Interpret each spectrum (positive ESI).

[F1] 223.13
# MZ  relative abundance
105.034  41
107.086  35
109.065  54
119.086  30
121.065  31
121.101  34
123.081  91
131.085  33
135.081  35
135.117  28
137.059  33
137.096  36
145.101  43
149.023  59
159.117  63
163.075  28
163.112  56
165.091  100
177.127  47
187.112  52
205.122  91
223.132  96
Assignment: No annotation. RT 162 s.

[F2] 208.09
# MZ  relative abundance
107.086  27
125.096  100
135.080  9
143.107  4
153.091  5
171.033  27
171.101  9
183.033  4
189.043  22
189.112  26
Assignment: Low-mass fragments fit 135.080 C9H11O+, 107.086 C8H11+. RT 163 s.

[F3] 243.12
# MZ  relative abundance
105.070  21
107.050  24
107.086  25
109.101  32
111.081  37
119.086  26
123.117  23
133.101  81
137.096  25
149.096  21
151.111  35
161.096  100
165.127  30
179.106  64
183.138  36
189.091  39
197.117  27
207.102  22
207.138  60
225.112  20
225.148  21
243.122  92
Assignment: Low-mass fragments fit 133.101 C10H13+, 119.086 C9H11+, 107.086 C8H11+, 105.070 C8H9+. RT 158 s.

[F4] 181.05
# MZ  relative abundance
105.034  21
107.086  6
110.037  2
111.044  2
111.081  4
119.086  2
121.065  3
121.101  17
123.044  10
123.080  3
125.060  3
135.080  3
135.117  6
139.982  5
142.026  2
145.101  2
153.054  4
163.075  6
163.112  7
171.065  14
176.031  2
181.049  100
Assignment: Low-mass fragments fit 125.060 C7H9O2+, 123.044 C7H7O2+, 121.065 C8H9O+, 111.044 C6H7O2+. RT 160 s.

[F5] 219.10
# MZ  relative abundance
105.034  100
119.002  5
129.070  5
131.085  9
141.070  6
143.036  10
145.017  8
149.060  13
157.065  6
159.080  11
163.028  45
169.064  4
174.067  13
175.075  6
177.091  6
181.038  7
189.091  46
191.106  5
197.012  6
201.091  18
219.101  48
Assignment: Low-mass fragments fit 141.070 C11H9+, 131.085 C10H11+. RT 159 s.

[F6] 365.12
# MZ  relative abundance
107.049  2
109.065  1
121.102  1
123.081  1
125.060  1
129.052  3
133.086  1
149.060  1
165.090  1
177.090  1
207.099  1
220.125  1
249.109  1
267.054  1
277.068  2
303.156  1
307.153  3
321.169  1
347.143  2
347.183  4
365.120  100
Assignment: Low-mass fragments fit 133.086 C6H13O3+, 123.081 C8H11O+, 109.065 C7H9O+, 107.049 C7H7O+. RT 157 s.

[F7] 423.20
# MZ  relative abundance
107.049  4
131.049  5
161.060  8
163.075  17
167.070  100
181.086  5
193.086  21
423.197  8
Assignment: Unknown. RT 164 s.

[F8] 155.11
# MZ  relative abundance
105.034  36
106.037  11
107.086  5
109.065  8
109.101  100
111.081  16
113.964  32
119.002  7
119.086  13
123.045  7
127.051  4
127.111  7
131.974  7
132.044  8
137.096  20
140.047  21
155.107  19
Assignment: Unknown. RT 162 s.

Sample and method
Acquired on: qExactive
Sample: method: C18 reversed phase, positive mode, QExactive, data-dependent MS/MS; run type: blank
Title: Fermentation Festival Samples GNPS
Accession: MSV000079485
